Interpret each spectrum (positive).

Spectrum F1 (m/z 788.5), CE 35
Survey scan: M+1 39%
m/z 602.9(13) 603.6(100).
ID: Best ion formula, uncertain: C42H79NO10P+. (p = 0.62). RT 5711 s.

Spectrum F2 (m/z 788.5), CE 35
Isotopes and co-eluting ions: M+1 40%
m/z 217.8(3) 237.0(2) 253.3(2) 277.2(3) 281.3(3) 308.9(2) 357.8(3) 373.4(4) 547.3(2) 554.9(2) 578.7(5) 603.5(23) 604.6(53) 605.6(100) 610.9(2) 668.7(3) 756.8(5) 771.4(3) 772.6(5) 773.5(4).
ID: Best ion formula, uncertain: C42H79NO10P+. A better scan would help confirm this. (p = 0.83). RT 5692 s.

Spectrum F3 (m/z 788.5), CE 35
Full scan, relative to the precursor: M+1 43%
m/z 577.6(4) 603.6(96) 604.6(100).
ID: Best ion formula, uncertain: C42H79NO10P+. A better scan would help confirm this. RT 5705 s.

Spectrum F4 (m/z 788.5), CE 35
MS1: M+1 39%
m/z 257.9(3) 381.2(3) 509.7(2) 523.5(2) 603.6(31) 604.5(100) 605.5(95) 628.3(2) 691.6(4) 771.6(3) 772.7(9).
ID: C42H79NO10P+; most likely C42H78NO10P as [M+H]+. No structure assigned. (p = 0.74). RT 5685 s.

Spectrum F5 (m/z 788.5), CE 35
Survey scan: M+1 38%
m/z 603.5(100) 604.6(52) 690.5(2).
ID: Best ion formula, uncertain: C42H79NO10P+. Class: Glycerophospholipids. (p = 0.87). RT 5709 s.

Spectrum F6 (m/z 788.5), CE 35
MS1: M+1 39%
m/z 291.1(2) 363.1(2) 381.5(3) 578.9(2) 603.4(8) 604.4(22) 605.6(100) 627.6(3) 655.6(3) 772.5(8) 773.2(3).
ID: Best ion formula, uncertain: C42H79NO10P+. A better scan would help confirm this. (p = 0.85). RT 5712 s.

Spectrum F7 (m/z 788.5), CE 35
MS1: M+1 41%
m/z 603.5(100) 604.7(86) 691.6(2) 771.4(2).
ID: Best ion formula, uncertain: C42H79NO10P+. (p = 0.75). RT 5707 s.

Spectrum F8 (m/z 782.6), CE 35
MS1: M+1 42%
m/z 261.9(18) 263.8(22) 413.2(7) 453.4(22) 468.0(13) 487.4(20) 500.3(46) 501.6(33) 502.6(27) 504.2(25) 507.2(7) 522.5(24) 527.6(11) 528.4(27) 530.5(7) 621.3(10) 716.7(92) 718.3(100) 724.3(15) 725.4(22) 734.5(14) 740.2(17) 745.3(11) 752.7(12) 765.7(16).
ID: Best ion formula, uncertain: C44H81NO8P+. RT 5708 s.

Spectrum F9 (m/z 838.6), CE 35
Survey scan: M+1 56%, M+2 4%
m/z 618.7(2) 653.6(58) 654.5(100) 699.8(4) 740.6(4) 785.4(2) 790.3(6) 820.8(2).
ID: Best ion formula, uncertain: C46H81NO10P+. A better scan would help confirm this. (p = 0.70). RT 5693 s.

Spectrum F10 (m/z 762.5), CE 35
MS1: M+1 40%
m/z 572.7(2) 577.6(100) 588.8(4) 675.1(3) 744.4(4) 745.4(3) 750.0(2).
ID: Best ion formula, uncertain: C40H77NO10P+. A better scan would help confirm this. (p = 0.80). RT 5710 s.

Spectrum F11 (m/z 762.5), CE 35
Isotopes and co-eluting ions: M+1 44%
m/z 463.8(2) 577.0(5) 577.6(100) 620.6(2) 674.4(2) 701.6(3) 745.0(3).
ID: Best ion formula, uncertain: C40H77NO10P+. A better scan would help confirm this. RT 5683 s.

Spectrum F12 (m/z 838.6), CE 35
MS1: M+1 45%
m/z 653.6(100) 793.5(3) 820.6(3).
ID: Best ion formula, uncertain: C46H81NO10P+. A better scan would help confirm this. RT 5701 s.

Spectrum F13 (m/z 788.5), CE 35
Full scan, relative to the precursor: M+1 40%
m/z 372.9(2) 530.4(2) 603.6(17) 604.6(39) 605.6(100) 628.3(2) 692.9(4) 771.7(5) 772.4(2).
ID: Best ion formula, uncertain: C42H79NO10P+. A better scan would help confirm this. RT 5688 s.

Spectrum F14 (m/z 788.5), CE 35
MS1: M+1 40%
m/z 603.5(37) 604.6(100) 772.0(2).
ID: A weak lead: PS 36:2, C42H78NO10P, [M+H]+. A better scan would help confirm this. (p = 0.69). RT 5682 s.

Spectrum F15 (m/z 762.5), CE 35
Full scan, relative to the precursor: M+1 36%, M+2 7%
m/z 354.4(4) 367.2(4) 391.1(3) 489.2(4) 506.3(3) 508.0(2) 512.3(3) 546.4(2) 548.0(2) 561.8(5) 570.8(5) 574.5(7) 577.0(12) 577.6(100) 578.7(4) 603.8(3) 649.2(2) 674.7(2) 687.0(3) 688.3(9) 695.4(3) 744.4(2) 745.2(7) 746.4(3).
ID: Best ion formula, uncertain: C40H77NO10P+. A better scan would help confirm this. RT 5706 s.

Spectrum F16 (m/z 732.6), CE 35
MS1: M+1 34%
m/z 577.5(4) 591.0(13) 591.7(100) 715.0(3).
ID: Best ion formula, uncertain: C40H79NO8P+. RT 5707 s.

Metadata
Listed for the study as a whole: food metagenome, blank sample
Acquired on: LTQ-FT (Thermo Fisher Scientific)
Sample: food: Bread; organism: food metagenome
Project: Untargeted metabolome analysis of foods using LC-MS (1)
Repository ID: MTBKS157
